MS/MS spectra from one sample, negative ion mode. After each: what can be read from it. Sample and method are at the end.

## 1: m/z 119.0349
strong (>30%): 59.014 [C2H3O2- (C2H4O2 lost)]
Which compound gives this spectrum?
The ion is C4H7O4-. The spectrum may be mixed. Retention 0.5 min. Collision energy 35.

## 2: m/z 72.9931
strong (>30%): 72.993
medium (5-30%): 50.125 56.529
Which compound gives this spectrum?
The ion is C2HO3-. This scan alone may not settle the call. Retention 0.5 min. Collision energy 35.

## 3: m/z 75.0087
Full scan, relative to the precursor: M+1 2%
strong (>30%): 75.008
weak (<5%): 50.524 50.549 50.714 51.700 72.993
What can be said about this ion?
The ion is C2H3O3-. This scan alone may not settle the call. Retention 0.6 min. Collision energy 35.

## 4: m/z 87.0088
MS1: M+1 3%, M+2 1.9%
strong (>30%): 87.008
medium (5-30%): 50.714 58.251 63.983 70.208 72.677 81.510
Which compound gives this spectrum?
The ion is C3H3O3-. This scan alone may not settle the call. Retention 0.6 min. Collision energy 35.

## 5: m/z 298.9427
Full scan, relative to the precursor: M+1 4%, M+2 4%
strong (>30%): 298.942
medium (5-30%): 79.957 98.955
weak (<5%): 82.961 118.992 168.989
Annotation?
Likely inorganic or metal-containing ion. Retention 0.6 min. Collision energy 35.

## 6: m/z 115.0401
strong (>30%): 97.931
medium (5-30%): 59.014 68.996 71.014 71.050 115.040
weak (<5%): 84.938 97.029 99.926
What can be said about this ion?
The ion is C5H7O3-. The spectrum may be mixed. Retention 0.6 min. Collision energy 35.

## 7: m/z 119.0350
strong (>30%): 59.014 [C2H3O2- (C2H4O2 lost)]
Annotation?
The ion is C4H7O4-. The spectrum may be mixed. Retention 0.6 min. Collision energy 35.

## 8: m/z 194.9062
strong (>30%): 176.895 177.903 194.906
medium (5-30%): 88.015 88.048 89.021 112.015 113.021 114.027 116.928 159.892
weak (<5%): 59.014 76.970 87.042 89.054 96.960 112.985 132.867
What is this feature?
Likely metal adduct ion. Retention 0.6 min. Collision energy 35.

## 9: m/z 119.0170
strong (>30%): 59.013 [C2H3O2- (C2H4S lost)]
What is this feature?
Ion C4H7O2S-, likely [M-H]- of C4H8O2S; structure open. The spectrum may be mixed. Retention 0.7 min. Collision energy 35.
Structure candidates for C4H8O2S [M-H]-, most likely first: 3-(Methylthio)propionic acid, CSCCC(=O)O (0.21) | 2-sulfanylethyl acetate, CC(=O)OCCS (0.03) | not listed (0.76)

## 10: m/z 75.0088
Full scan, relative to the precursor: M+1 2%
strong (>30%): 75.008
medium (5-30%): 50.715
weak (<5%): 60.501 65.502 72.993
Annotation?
Tentative composition C2H3O3-. This scan alone may not settle the call. Retention 0.7 min. Collision energy 35.

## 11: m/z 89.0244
strong (>30%): 59.013 [C2H3O2- (CH2O lost)] 89.024 [C3H5O3- (precursor)]
weak (<5%): 50.715 53.891 58.845 61.352 87.314
What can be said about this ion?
Ion C3H5O3-, likely [M-H]- of C3H6O3; structure open. This scan alone may not settle the call. Retention 0.7 min. Collision energy 35.
Structure candidates for C3H6O3 [M-H]-, most likely first: 3-hydroxypropionic acid, O=C(O)CCO (0.32) | Methoxyacetic acid, COCC(=O)O (0.10) | 2-methyloxirane-2,3-diol, CC1(O)OC1O (0.07) | not listed (0.51)

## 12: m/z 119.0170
strong (>30%): 59.013 [C2H3O2- (C2H4S lost)]
Best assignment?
Ion C4H7O2S-, likely [M-H]- of C4H8O2S; structure open. The spectrum may be mixed. Retention 0.7 min. Collision energy 35.
Structure candidates for C4H8O2S [M-H]-, most likely first: 3-(Methylthio)propionic acid, CSCCC(=O)O (0.21) | 2-sulfanylethyl acetate, CC(=O)OCCS (0.03) | not listed (0.76)

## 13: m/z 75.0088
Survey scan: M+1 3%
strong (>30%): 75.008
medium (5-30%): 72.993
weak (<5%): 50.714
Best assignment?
The ion is C2H3O3-. This scan alone may not settle the call. Retention 0.8 min. Collision energy 35.

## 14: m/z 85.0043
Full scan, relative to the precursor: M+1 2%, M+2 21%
strong (>30%): 85.004 [C2HN2O2- (precursor)]
medium (5-30%): 57.993 [CNO2- (HCN lost)]
weak (<5%): 50.715 57.135 73.052
Identity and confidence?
Ion C2HN2O2-, likely [M-H]- of C2H2N2O2; structure open. This scan alone may not settle the call. Retention 0.8 min. Collision energy 35.
Structure candidates for C2H2N2O2 [M-H]-, most likely first: 1-cyano-N-hydroxyformamide, N#CC(=O)NO (0.43) | Furoxan, [O-][n+]1ccno1 (0.06) | not listed (0.51)

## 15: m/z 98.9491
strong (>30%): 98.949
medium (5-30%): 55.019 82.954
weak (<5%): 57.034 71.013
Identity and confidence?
Likely inorganic or metal-containing ion. Retention 0.8 min. Collision energy 35.

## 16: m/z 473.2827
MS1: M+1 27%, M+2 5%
strong (>30%): 473.281 [C28H42O4P- (precursor)]
weak (<5%): 205.159 [C14H21O-] 457.251 [C27H38O4P- (CH4 lost)] 458.259 [C27H39O4P-•]
Which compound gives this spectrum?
Ion C28H42O4P-, likely [M-H]- of C28H43O4P; structure open. This scan alone may not settle the call. Retention 0.8 min. Collision energy 35.
Structure candidates for C28H43O4P [M-H]-, most likely first: bis(2,4-ditert-butylphenyl) hydrogen phosphate, CC(C)(C)c1ccc(OP(=O)(O)Oc2ccc(C(C)(C)C)cc2C(C)(C)C)c(C(C)(C)C)c1 (0.39) | bis(3,5-ditert-butyl-4-hydroxyphenyl)phosphinic acid, CC(C)(C)c1cc(P(=O)(O)c2cc(C(C)(C)C)c(O)c(C(C)(C)C)c2)cc(C(C)(C)C)c1O (0.10) | bis(3,5-ditert-butylphenyl) hydrogen phosphate, CC(C)(C)c1cc(OP(=O)(O)Oc2cc(C(C)(C)C)cc(C(C)(C)C)c2)cc(C(C)(C)C)c1 (0.04) | not listed (0.47)

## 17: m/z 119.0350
strong (>30%): 59.013 [C2H3O2- (C2H4O2 lost)]
Annotation?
The ion is C4H7O4-. The spectrum may be mixed. Retention 0.8 min. Collision energy 35.

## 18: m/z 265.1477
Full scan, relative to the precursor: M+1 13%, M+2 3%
strong (>30%): 96.960 [HO4S- (C12H24 lost)] 265.147 [C12H25O4S- (precursor)]
weak (<5%): 59.014
Annotation?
Likely Dodecyl sulfate, CCCCCCCCCCCCOS(=O)(=O)O or a close isomer (C12H26O4S, [M-H]-). Likely class: Organic sulfuric acids and derivatives. Retention 0.8 min. Collision energy 35.
Structure candidates for C12H26O4S [M-H]-, most likely first: Dodecyl sulfate, CCCCCCCCCCCCOS(=O)(=O)O (0.80) | not listed (0.20)

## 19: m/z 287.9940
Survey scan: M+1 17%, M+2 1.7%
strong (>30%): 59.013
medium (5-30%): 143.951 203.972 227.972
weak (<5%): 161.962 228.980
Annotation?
Mass differences fit C2H4O2 to 227.972. By mass alone: 59.013 C2H3O2-. Formula: undetermined. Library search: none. Retention 0.8 min. Collision energy 35.

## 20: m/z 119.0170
strong (>30%): 59.013 [C2H3O2- (C2H4S lost)]
Best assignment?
Ion C4H7O2S-, likely [M-H]- of C4H8O2S; structure open. The spectrum may be mixed. Retention 0.8 min. Collision energy 35.
Structure candidates for C4H8O2S [M-H]-, most likely first: 3-(Methylthio)propionic acid, CSCCC(=O)O (0.21) | 2-sulfanylethyl acetate, CC(=O)OCCS (0.03) | not listed (0.76)

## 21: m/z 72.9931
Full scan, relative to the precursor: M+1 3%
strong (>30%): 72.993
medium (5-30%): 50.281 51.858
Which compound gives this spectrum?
The ion is C2HO3-. Possibly formed in the source. Retention 0.8 min. Collision energy 35.

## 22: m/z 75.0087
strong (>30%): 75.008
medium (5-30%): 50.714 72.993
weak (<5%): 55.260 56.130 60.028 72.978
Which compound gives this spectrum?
Ion C2H3O3-, likely [M-H]- of C2H4O3; structure open. Retention 0.8 min. Collision energy 35.

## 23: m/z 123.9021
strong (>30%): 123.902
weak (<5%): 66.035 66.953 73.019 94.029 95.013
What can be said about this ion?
Formula: undetermined. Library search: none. Retention 0.9 min. Collision energy 35.

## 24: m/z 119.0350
strong (>30%): 59.014 [C2H3O2- (C2H4O2 lost)]
Best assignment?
The ion is C4H7O4-. The spectrum may be mixed. Retention 0.9 min. Collision energy 35.

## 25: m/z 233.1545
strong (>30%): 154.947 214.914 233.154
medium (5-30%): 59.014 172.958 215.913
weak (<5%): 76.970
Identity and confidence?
Likely inorganic or metal-containing ion. The spectrum may be mixed. Retention 0.9 min. Collision energy 35.

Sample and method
Source: Homo sapiens
MS platform: Thermo Orbitrap Fusion Lumos Tribrid
Preparation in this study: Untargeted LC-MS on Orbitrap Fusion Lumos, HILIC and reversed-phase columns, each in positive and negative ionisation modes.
Method: HILIC negative mode
Clinical group: leukemia
Material: pre-infusion CD19 CAR-T cells
This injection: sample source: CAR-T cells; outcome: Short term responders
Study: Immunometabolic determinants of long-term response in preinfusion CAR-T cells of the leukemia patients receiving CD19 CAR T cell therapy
